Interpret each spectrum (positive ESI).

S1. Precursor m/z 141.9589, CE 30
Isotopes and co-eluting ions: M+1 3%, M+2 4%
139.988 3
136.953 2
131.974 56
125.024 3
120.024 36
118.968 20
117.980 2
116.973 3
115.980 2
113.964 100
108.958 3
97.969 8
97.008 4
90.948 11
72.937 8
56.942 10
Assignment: Reads as inorganic or metal-containing ion. (p = 0.80). RT 1.2 min.

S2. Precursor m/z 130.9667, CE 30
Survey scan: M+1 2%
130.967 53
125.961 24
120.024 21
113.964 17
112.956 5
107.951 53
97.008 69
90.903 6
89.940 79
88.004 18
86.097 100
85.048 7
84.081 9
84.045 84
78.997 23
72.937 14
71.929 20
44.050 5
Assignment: Not annotated. RT 1.2 min.

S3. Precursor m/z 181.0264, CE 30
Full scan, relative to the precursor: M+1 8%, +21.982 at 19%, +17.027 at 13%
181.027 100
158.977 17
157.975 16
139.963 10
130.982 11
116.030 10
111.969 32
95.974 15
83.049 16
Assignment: Reads as inorganic or metal-containing ion. (p = 0.80). RT 1.2 min.

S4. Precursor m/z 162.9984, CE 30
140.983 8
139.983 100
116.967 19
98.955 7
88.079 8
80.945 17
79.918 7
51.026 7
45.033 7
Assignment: Reads as inorganic or metal-containing ion. (p = 0.80). RT 1.2 min.

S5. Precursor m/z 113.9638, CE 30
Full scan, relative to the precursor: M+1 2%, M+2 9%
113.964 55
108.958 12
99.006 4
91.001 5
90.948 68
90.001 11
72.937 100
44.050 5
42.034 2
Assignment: Probably not a sample metabolite as such: iron adduct ion, FeC2H4NO+. (p = 0.97). RT 1.2 min.

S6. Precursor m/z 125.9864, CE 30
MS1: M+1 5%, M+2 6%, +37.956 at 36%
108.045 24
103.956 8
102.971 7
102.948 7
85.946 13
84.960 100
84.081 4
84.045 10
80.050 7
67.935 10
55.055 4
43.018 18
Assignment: Reads as inorganic or metal-containing ion. (p = 0.80). RT 1.2 min.

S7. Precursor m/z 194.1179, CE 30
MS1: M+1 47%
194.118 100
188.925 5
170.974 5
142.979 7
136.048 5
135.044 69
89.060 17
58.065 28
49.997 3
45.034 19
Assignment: Precursor loses C3H9N to 135.044. Fragments with one fitting formula: 89.060 C4H9O2+, 58.065 C3H8N+, 45.034 C2H5O+. RT 1.2 min.

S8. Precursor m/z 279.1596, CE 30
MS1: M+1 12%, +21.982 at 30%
200.863 9
149.024 100 C8H5O3+
81.070 7 C6H9+
57.070 12 C4H9+
Assignment: Tentatively Dibutyl phthalate, CCCCOC(=O)c1ccccc1C(=O)OCCCC or a related isomer (C16H22O4, [M+H]+). (p = 0.53). RT 1.2 min.
Ranked candidates for C16H22O4 [M+H]+: Dibutyl phthalate, CCCCOC(=O)c1ccccc1C(=O)OCCCC, p=43%; Diisobutyl phthalate, CC(C)COC(=O)c1ccccc1C(=O)OCC(C)C, p=6%; other, p=51%

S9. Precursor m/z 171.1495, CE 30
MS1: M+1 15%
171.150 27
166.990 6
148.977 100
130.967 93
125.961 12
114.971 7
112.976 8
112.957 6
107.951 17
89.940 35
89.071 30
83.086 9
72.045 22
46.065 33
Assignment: Ion formula probably C9H19N2O+. Much of the strong signal is not assigned to this ion. RT 1.2 min.

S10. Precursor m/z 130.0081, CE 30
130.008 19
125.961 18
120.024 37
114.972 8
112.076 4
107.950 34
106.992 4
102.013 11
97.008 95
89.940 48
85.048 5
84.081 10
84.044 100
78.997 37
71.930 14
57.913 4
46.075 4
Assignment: Probably not a sample metabolite as such: aluminium adduct ion, AlC3H5NO3+. (p = 0.52) The spectrum may be mixed. RT 1.2 min.

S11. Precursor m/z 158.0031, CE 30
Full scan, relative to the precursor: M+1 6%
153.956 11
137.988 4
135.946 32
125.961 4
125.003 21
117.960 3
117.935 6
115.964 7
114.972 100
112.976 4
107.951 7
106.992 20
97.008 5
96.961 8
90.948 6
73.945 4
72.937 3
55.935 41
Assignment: Reads as inorganic or metal-containing ion. (p = 0.80). RT 1.2 min.

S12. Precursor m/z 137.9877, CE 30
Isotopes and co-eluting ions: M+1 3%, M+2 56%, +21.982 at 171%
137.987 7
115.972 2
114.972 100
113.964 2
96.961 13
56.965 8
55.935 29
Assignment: Reads as inorganic or metal-containing ion. (p = 0.80). RT 1.2 min.

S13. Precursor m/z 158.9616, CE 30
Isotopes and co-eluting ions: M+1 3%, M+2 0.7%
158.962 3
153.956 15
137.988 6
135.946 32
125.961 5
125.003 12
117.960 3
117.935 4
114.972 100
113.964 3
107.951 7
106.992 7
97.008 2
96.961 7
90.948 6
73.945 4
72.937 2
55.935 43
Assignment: Reads as inorganic or metal-containing ion. (p = 0.80). RT 1.2 min.

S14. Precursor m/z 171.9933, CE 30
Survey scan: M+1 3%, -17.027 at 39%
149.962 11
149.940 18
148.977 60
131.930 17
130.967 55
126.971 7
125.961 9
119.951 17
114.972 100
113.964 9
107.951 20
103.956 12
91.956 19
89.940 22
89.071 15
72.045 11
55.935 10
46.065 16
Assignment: Reads as inorganic or metal-containing ion. (p = 0.80). RT 1.2 min.

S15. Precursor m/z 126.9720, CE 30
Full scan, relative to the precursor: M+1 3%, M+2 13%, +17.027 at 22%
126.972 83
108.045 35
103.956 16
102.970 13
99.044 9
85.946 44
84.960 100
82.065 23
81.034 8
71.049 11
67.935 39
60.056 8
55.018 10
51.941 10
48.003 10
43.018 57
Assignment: Reads as inorganic or metal-containing ion. (p = 0.80). RT 1.3 min.

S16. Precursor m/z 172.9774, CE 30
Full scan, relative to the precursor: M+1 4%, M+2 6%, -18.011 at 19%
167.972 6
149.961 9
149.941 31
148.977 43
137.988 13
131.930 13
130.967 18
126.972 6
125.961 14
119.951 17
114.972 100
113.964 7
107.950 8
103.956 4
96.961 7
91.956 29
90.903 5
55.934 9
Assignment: Reads as inorganic or metal-containing ion. (p = 0.80). RT 1.3 min.

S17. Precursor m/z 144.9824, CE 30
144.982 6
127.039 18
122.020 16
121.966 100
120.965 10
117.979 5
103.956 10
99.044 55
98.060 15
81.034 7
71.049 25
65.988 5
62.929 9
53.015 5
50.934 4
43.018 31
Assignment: No confident match or formula. The spectrum may be mixed. RT 1.3 min.

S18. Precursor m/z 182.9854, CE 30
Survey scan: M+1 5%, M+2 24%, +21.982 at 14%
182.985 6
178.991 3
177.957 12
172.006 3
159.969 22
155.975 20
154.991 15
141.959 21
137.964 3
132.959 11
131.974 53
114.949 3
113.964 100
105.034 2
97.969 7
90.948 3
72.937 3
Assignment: Reads as inorganic or metal-containing ion. (p = 0.80). RT 1.3 min.

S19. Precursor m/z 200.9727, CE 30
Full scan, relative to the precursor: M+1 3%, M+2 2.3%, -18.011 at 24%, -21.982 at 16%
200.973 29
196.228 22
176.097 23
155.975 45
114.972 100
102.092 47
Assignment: Reads as inorganic or metal-containing ion. This scan alone may not settle the call. (p = 0.78). RT 1.3 min.

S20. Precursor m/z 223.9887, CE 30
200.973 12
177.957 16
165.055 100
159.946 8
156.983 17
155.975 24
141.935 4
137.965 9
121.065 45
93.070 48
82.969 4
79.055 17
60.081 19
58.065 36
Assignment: Unassigned. The spectrum may be mixed. RT 1.3 min.

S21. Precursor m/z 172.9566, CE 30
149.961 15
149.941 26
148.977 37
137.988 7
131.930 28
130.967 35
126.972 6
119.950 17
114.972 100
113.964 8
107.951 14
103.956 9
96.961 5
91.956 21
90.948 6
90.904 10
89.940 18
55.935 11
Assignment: Reads as inorganic or metal-containing ion. (p = 0.80) The spectrum may be mixed. RT 1.3 min.

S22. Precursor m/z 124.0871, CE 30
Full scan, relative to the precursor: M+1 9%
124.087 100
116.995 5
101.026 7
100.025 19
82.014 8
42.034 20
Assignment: Ion formula probably C6H10N3+. RT 1.3 min.

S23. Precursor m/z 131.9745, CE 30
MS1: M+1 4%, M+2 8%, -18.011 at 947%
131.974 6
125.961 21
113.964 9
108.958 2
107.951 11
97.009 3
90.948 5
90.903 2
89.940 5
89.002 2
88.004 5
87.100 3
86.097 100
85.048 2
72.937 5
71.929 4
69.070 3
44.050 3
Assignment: Probably not a sample metabolite as such: iron adduct ion, FeC2H6NO2+. This scan alone may not settle the call. (p = 0.95). RT 1.3 min.

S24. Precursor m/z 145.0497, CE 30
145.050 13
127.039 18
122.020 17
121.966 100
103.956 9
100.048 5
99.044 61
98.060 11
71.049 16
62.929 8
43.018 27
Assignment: Ion formula C6H9O4+; adduct and structure open. The spectrum may be mixed. RT 1.3 min.

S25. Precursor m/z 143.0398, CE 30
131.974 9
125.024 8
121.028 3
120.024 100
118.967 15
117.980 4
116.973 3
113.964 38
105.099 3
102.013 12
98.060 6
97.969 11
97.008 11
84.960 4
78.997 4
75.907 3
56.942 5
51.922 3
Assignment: Fragments with one fitting formula: 98.060 C5H8NO+. The spectrum may be mixed. RT 1.3 min.

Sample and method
Acquired on: Thermo Orbitrap Exploris 120
Sample: material: sterilized milk culture; group: psychrophile; method: positive ion mode; treatment: psychrophilic isolate inoculated, 6.5 C for 10 days; strain: isolate A40; chromatography: Reversed phase; ACQUITY UPLC HSS T3 (150 x 2.1mm,1.8um)
Dataset: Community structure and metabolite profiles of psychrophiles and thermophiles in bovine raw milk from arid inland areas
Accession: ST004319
